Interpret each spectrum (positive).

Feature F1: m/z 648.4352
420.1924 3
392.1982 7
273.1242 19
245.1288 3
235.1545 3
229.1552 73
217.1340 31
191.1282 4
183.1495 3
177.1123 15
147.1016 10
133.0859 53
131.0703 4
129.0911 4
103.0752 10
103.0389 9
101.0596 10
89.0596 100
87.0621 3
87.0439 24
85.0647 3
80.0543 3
Low-mass fragments fit 147.1016 C7H15O3+, 133.0859 C6H13O3+, 103.0752 C5H11O2+, 103.0389 C4H7O3+, 101.0596 C5H9O2+, 89.0596 C4H9O2+, 87.0439 C4H7O2+. tR 7.5 min.

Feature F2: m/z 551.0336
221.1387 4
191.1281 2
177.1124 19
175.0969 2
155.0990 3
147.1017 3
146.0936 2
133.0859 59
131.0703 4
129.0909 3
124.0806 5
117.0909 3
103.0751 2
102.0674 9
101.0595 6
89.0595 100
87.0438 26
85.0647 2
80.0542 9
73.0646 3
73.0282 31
Low-mass fragments fit 133.0859 C6H13O3+, 101.0595 C5H9O2+, 89.0595 C4H9O2+, 87.0438 C4H7O2+, 73.0282 C3H5O2+. tR 7.5 min.

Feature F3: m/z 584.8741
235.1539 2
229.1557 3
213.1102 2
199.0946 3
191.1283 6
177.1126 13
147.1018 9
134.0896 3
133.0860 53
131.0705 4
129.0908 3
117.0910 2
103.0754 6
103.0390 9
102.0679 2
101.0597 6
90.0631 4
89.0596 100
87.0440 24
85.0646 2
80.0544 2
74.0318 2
Low-mass fragments fit 147.1018 C7H15O3+, 133.0860 C6H13O3+, 103.0754 C5H11O2+, 103.0390 C4H7O3+, 101.0597 C5H9O2+, 89.0596 C4H9O2+, 87.0440 C4H7O2+. tR 7.5 min.

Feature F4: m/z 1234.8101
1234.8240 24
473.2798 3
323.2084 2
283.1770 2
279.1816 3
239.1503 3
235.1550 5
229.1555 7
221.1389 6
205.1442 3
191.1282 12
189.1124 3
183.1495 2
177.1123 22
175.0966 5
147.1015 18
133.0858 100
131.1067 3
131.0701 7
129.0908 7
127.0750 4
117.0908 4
Low-mass fragments fit 147.1015 C7H15O3+, 133.0858 C6H13O3+, 131.0701 C6H11O3+, 129.0908 C7H13O2+. tR 7.5 min.

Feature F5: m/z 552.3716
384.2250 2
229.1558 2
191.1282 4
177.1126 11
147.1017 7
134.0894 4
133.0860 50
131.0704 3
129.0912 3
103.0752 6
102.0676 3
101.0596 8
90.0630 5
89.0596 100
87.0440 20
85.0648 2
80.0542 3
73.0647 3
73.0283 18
Low-mass fragments fit 147.1017 C7H15O3+, 133.0860 C6H13O3+, 103.0752 C5H11O2+, 101.0596 C5H9O2+, 89.0596 C4H9O2+, 87.0440 C4H7O2+, 73.0283 C3H5O2+. tR 7.5 min.

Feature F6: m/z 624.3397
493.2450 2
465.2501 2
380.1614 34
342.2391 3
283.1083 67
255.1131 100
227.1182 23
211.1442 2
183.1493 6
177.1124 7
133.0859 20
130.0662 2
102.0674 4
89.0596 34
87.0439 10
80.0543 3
Tentative composition C32H50NO11+. A better scan would help confirm this. Much of the strong signal is not assigned to this ion. tR 7.5 min.

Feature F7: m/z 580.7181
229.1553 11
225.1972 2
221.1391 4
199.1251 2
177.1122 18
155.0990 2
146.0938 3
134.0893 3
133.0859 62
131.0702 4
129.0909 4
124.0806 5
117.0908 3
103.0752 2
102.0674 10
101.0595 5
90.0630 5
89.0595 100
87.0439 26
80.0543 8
Low-mass fragments fit 133.0859 C6H13O3+, 101.0595 C5H9O2+, 89.0595 C4H9O2+, 87.0439 C4H7O2+. tR 7.5 min.

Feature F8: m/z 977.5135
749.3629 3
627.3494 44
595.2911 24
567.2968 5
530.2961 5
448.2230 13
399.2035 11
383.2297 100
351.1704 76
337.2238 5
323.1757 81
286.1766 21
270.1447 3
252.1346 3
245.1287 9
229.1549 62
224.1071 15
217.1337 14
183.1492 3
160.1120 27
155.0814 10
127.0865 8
Low-mass fragments fit 160.1120 C11H14N+, 155.0814 C7H11N2O2+, 127.0865 C6H11N2O+. tR 7.5 min.

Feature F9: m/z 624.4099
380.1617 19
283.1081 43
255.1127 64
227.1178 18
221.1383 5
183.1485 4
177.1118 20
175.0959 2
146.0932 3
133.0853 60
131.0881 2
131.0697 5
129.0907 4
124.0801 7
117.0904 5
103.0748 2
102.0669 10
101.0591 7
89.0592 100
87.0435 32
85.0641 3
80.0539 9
Low-mass fragments fit 89.0592 C4H9O2+, 87.0435 C4H7O2+. tR 7.5 min.

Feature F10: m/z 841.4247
841.4222 12 precursor
710.3291 7 C38H44N7O7+
659.3179 9 C35H43N6O7+
613.2775 19
585.2818 13
473.2766 6
466.2086 83
438.2144 11 C23H28N5O4+
431.1724 42
403.1775 20 C23H23N4O3+
376.2242 14
369.1568 7
341.1614 22 C18H21N4O3+
284.1038 52 C15H14N3O3+
256.1085 49 C14H14N3O2+
255.1133 11 C15H15N2O2+
245.1289 7 C14H17N2O2+
229.1552 100 C11H21N2O3+
217.1339 17 C13H17N2O+
132.0445 10 C8H6NO+
120.0808 86 C8H10N+
89.0597 7
Tentative composition C44H57N8O9+. Confidence 0.53. tR 7.5 min.

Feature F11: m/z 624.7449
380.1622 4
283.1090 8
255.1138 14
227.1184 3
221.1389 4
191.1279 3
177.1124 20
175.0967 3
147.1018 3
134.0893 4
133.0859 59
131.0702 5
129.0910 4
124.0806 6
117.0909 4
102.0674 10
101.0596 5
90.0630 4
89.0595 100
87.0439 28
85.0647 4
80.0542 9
Low-mass fragments fit 133.0859 C6H13O3+, 131.0702 C6H11O3+, 89.0595 C4H9O2+, 87.0439 C4H7O2+. tR 7.5 min.

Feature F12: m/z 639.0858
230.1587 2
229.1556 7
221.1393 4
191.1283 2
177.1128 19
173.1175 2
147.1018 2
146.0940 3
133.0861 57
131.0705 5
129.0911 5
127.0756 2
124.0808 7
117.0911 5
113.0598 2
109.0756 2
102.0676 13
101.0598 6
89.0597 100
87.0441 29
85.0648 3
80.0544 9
Low-mass fragments fit 133.0861 C6H13O3+, 101.0598 C5H9O2+, 89.0597 C4H9O2+, 87.0441 C4H7O2+. tR 7.5 min.

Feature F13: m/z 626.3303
511.2646 5 C26H35N6O5+
398.1823 35 C20H24N5O4+
326.2073 38 C16H28N3O4+
301.1295 64 C15H17N4O3+
273.1347 87 C14H17N4O2+
229.1547 7 C11H21N2O3+
211.1441 71 C11H19N2O2+
206.0560 22 C9H8N3O3+
191.1281 3
183.1492 100 C10H19N2O+
177.1121 10
147.1014 5 C7H15O3+
133.0859 41
131.0701 3
129.0909 3
116.0705 33 C5H10NO2+
103.0753 3
102.0676 3
101.0597 5 C5H9O2+
89.0596 65
87.0440 15 C4H7O2+
Tentative composition C31H44N7O7+. Confidence 0.53. tR 7.6 min.

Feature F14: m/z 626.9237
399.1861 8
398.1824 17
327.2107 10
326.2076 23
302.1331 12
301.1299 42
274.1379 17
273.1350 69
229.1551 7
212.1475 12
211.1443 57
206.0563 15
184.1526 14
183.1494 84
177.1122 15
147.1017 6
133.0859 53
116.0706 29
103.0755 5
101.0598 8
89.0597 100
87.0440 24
Low-mass fragments fit 147.1017 C7H15O3+, 133.0859 C6H13O3+, 116.0706 C5H10NO2+, 103.0755 C5H11O2+, 101.0598 C5H9O2+, 89.0597 C4H9O2+, 87.0440 C4H7O2+. tR 7.6 min.

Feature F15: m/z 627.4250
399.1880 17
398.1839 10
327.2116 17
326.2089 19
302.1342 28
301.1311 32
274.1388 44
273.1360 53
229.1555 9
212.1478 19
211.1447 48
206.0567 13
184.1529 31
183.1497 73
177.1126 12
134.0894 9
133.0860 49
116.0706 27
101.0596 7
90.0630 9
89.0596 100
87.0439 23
Low-mass fragments fit 133.0860 C6H13O3+, 116.0706 C5H10NO2+, 101.0596 C5H9O2+, 89.0596 C4H9O2+, 87.0439 C4H7O2+. tR 7.6 min.

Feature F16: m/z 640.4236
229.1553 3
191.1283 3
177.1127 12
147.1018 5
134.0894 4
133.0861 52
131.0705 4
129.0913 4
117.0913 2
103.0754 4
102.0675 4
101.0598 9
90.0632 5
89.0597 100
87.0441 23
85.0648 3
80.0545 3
Low-mass fragments fit 133.0861 C6H13O3+, 101.0598 C5H9O2+, 89.0597 C4H9O2+, 87.0441 C4H7O2+. tR 7.6 min.

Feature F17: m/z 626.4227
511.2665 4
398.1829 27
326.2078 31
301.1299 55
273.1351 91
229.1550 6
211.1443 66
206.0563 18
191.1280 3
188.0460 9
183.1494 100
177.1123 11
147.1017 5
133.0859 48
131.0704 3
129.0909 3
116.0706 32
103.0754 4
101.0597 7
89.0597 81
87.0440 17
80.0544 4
Low-mass fragments fit 133.0859 C6H13O3+, 116.0706 C5H10NO2+, 101.0597 C5H9O2+, 89.0597 C4H9O2+, 87.0440 C4H7O2+. tR 7.6 min.

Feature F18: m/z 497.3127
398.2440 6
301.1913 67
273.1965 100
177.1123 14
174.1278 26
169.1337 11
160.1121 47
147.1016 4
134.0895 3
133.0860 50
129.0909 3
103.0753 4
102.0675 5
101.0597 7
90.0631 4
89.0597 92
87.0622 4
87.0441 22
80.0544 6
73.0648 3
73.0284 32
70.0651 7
Low-mass fragments fit 174.1278 C12H16N+, 169.1337 C9H17N2O+, 160.1121 C11H14N+, 133.0860 C6H13O3+, 101.0597 C5H9O2+, 89.0597 C4H9O2+, 87.0441 C4H7O2+, 73.0284 C3H5O2+, 70.0651 C4H8N+. tR 7.6 min.

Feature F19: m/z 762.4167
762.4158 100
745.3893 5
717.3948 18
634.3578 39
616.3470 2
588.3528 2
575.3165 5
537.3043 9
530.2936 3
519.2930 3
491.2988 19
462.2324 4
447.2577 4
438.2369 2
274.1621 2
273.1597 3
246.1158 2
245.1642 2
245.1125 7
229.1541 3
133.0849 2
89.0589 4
Precursor loses NH3 to 745.3893, CH3NO to 717.3948. tR 7.6 min.

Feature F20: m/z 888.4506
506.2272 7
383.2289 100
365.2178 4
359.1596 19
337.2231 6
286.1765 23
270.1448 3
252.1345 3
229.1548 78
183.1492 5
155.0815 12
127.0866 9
Low-mass fragments fit 155.0815 C7H11N2O2+, 127.0866 C6H11N2O+. tR 7.6 min.

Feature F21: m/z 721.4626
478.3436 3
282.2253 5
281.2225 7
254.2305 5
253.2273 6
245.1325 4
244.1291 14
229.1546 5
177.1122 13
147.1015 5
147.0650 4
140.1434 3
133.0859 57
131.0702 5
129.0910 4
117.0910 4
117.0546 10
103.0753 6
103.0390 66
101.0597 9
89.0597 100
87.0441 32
Low-mass fragments fit 147.1015 C7H15O3+, 133.0859 C6H13O3+, 131.0702 C6H11O3+, 117.0546 C5H9O3+, 103.0753 C5H11O2+, 103.0390 C4H7O3+, 101.0597 C5H9O2+, 89.0597 C4H9O2+, 87.0441 C4H7O2+. tR 7.7 min.

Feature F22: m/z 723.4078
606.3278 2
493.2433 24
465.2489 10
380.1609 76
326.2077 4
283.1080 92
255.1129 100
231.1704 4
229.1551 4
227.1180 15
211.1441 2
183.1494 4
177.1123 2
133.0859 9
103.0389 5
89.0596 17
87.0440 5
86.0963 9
Low-mass fragments fit 133.0859 C6H13O3+, 89.0596 C4H9O2+, 86.0963 C5H12N+. Tentative formulas, best first: C37H59N2O12+ (98% of fragment height). tR 7.7 min.

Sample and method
Organism or sample type: Escherichia coli
Mass spectrometer: Orbitrap ID-X
Method: Orbitrap ID-X LC-MS/MS
Medium: LB
Extract: XAD resin
Dataset: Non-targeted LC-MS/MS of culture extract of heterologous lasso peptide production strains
